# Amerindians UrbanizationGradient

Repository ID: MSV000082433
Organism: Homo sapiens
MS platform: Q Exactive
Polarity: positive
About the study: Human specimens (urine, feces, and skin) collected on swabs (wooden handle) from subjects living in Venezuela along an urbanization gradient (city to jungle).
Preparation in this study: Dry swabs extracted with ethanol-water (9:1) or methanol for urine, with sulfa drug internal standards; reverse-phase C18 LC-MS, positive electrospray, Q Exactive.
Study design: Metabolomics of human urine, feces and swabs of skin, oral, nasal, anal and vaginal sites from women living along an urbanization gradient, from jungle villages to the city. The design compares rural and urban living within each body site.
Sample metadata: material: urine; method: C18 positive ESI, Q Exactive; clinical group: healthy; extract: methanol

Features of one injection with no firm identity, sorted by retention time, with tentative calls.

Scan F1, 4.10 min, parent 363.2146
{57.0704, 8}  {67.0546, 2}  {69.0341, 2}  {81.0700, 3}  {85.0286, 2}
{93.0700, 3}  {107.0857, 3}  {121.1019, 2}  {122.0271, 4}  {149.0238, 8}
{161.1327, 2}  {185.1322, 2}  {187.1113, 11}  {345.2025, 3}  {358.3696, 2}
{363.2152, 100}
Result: Tentative composition C19H32NaO5+. This ion alone may not settle the call. Confidence 0.52.
Peak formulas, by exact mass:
- m/z 57.0704 C4H9+
- m/z 67.0546 C5H7+
- m/z 69.0341 C4H5O+
- m/z 81.0700 C6H9+
- m/z 85.0286 C4H5O2+
- m/z 93.0700 C7H9+
- m/z 107.0857 C8H11+
- m/z 121.1019 C9H13+
- m/z 149.0238 C8H5O3+
- m/z 161.1327 C12H17+
- m/z 185.1322 C14H17+
- m/z 187.1113 C13H15O+
- m/z 345.2025 C19H30NaO4+
- m/z 363.2152 C19H32NaO5+ precursor

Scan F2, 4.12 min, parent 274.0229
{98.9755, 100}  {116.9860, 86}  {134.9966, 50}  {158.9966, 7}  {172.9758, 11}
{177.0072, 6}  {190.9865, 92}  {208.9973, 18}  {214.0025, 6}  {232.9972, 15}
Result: Likely calcium adduct ion: CaC8H12NO7+. Confidence 0.84.

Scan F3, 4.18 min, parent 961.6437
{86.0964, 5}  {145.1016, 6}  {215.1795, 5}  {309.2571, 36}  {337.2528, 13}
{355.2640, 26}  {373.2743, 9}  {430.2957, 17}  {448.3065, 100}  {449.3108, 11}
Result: Fragments with one fitting formula: 145.1016 C11H13+, 86.0964 C5H12N+.

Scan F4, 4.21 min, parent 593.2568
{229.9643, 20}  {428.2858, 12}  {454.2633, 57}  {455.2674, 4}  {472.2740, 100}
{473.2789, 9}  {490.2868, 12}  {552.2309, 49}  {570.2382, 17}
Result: Ranked ion formulas (unconfirmed): C30H42KN4O4S+ 0.51. The first would be C30H42N4O4S as [M+K]+. Assuming C30H42KN4O4S+: fragments: 552.2309 C28H39KN3O4S+, 472.2740 C28H39KN3O+, 229.9643 C4H5KN3O4S+.

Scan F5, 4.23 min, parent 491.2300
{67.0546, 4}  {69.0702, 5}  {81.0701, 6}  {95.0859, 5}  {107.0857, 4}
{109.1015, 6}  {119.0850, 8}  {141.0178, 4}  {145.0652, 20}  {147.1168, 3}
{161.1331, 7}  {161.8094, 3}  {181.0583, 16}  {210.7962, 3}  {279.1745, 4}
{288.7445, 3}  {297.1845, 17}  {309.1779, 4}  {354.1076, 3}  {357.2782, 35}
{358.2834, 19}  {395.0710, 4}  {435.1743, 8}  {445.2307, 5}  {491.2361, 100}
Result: Fragments with one fitting formula: 161.1331 C12H17+, 147.1168 C11H15+, 119.0850 C9H11+, 109.1015 C8H13+, 107.0857 C8H11+, 95.0859 C7H11+, 81.0701 C6H9+, 69.0702 C5H9+, 67.0546 C5H7+.

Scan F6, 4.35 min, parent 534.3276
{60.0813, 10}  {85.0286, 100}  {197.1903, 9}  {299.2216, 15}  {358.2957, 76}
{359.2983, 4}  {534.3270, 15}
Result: Neutral losses: C6H8O6 to 358.2957. Ranked ion formulas (unconfirmed): C26H48NO10+ 0.83. Assuming C26H48NO10+: assigned ions: 358.2957 C20H40NO4+, 299.2216 C17H31O4+, 197.1903 C13H25O+, 85.0286 C4H5O2+.

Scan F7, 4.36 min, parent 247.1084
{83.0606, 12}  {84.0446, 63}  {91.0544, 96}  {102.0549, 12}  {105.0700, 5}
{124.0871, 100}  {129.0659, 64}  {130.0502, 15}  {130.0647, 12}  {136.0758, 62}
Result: Likely Antineoplaston A10, O=C1CCC(NC(=O)Cc2ccccc2)C(=O)N1 (C13H14N2O3, [M+H]+). Likely class: Carboxylic acids and derivatives. Confidence 0.77.
Possible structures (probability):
- 0.77 Antineoplaston A10, O=C1CCC(NC(=O)Cc2ccccc2)C(=O)N1 as [M+H]+
- 0.14 Phenylacetylglutamine, NC(=O)CCC(NC(=O)Cc1ccccc1)C(=O)O as [M+H-H2O]+
- 0.09 other
Peak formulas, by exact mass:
- m/z 83.0606 C4H7N2+
- m/z 84.0446 C4H6NO+
- m/z 91.0544 C7H7+ benzyl/tropylium
- m/z 102.0549 C4H8NO2+
- m/z 105.0700 C8H9+
- m/z 129.0659 C5H9N2O2+ from *NC1CCC(=O)NC1=O
- m/z 130.0502 C5H8NO3+
- m/z 130.0647 C9H8N+
- m/z 136.0758 C8H10NO+ from *NC(=O)Cc1ccccc1

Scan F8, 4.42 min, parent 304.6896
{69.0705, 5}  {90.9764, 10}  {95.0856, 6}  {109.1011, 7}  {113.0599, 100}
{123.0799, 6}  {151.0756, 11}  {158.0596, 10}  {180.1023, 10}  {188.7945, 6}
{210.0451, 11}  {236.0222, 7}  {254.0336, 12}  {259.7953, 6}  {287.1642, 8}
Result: Fragments with one fitting formula: 95.0856 C7H11+.

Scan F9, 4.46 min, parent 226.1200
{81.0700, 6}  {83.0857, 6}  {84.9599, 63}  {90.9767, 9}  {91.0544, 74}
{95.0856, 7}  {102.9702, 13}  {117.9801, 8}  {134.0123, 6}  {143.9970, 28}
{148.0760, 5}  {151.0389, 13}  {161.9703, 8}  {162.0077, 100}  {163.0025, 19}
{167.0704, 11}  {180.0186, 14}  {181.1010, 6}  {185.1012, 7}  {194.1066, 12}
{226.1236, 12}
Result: Fragments with one fitting formula: 95.0856 C7H11+, 91.0544 C7H7+, 83.0857 C6H11+, 81.0700 C6H9+.

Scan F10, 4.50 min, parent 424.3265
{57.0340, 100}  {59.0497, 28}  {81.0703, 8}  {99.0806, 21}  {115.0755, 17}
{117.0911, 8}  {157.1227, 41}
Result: [M+NH4]+ of C21H42O7; best candidate, uncertain: C=CCOCC(C)OCC(C)OCC(C)OCC(C)OCC(C)OCC(C)O. Likely class: Organooxygen compounds. Confidence 0.62.
Possible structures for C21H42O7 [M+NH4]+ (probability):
- 0.62 C=CCOCC(C)OCC(C)OCC(C)OCC(C)OCC(C)OCC(C)O
- 0.03 C=CCOC(C)COC(C)COC(C)COC(C)COC(C)COC(C)CO (in silico)
- 0.35 other
Peak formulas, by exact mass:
- m/z 57.0340 C3H5O+
- m/z 59.0497 C3H7O+
- m/z 81.0703 C6H9+
- m/z 99.0806 C6H11O+
- m/z 115.0755 C6H11O2+
- m/z 117.0911 C6H13O2+
- m/z 157.1227 C9H17O2+

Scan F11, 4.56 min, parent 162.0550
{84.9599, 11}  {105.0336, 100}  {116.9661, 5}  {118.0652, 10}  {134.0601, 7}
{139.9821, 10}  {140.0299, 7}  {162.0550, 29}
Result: Tentative composition C9H8NO2+. This ion alone may not settle the call. Confidence 0.90.
Peak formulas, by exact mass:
- m/z 105.0336 C7H5O+
- m/z 118.0652 C8H8N+
- m/z 134.0601 C8H8NO+
- m/z 162.0550 C9H8NO2+ precursor

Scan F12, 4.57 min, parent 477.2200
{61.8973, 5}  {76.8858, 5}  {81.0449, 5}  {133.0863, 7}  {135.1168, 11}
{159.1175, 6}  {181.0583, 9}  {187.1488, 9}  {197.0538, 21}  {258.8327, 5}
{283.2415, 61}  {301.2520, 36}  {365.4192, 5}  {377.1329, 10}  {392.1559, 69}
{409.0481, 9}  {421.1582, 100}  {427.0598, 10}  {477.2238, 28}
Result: Neutral losses: C4H8 to 421.1582. Fragments with one fitting formula: 159.1175 C12H15+, 135.1168 C10H15+, 133.0863 C6H13O3+, 81.0449 C4H5N2+. Ranked ion formulas (unconfirmed): C22H34N2NaO8+ 0.09.

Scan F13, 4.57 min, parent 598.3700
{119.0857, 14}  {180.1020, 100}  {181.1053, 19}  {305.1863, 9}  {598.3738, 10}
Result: Fragments with one fitting formula: 119.0857 C9H11+. Ranked ion formulas (unconfirmed): C30H52N3O9+ 0.18.

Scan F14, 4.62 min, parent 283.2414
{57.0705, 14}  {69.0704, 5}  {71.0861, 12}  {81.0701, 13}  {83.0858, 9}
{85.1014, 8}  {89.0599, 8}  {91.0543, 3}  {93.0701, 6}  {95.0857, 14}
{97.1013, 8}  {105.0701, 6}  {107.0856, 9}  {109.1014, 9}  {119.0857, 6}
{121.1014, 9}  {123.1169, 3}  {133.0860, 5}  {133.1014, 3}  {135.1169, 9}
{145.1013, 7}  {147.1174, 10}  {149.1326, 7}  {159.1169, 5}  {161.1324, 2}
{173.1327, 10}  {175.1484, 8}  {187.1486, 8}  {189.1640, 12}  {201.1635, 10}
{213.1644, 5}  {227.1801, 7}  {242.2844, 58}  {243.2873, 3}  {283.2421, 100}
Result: The ion is C21H31+. This scan alone may not settle the call. Confidence 0.93.
Possible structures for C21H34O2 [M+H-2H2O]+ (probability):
- 0.13 C=CC1CCC2C3C(O)CC4CC(O)CCC4(C)C3CCC12C
- 0.07 C=CC1CCC2C3CCC4CC(O)CCC4(C)C3CC(O)C12C
- 0.80 other
Peak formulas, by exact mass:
- m/z 57.0705 C4H9+
- m/z 69.0704 C5H9+
- m/z 71.0861 C5H11+
- m/z 81.0701 C6H9+
- m/z 83.0858 C6H11+
- m/z 85.1014 C6H13+
- m/z 91.0543 C7H7+
- m/z 93.0701 C7H9+
- m/z 95.0857 C7H11+
- m/z 97.1013 C7H13+
- m/z 105.0701 C8H9+
- m/z 107.0856 C8H11+
- m/z 109.1014 C8H13+
- m/z 119.0857 C9H11+
- m/z 121.1014 C9H13+
- m/z 123.1169 C9H15+
- m/z 133.1014 C10H13+
- m/z 135.1169 C10H15+
- m/z 145.1013 C11H13+
- m/z 147.1174 C11H15+
- m/z 149.1326 C11H17+
- m/z 159.1169 C12H15+
- m/z 161.1324 C12H17+
- m/z 173.1327 C13H17+
- m/z 175.1484 C13H19+
- m/z 187.1486 C14H19+
- m/z 189.1640 C14H21+
- m/z 201.1635 C15H21+
- m/z 213.1644 C16H21+
- m/z 227.1801 C17H23+
- m/z 283.2421 C21H31+ precursor

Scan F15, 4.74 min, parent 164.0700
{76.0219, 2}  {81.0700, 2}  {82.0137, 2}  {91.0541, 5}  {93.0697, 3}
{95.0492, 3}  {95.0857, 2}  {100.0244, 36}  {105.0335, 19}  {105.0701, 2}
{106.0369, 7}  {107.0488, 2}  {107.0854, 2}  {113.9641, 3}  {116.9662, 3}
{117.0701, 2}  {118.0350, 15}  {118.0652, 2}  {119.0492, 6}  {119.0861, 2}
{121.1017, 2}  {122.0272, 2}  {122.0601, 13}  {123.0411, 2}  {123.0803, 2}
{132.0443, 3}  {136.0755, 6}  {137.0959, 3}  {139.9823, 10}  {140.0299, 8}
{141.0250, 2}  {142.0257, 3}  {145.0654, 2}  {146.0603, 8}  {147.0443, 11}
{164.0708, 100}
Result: The ion is C9H10NO2+.

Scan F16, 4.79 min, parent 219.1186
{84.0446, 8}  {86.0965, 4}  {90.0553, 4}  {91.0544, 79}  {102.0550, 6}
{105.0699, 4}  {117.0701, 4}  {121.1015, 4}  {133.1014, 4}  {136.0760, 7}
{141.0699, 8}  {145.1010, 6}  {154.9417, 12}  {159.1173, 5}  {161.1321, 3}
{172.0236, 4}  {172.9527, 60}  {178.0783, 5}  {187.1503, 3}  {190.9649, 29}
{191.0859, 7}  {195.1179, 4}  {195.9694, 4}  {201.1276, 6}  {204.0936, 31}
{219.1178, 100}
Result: Fragments with one fitting formula: 145.1010 C11H13+, 141.0699 C11H9+, 121.1015 C9H13+, 91.0544 C7H7+.
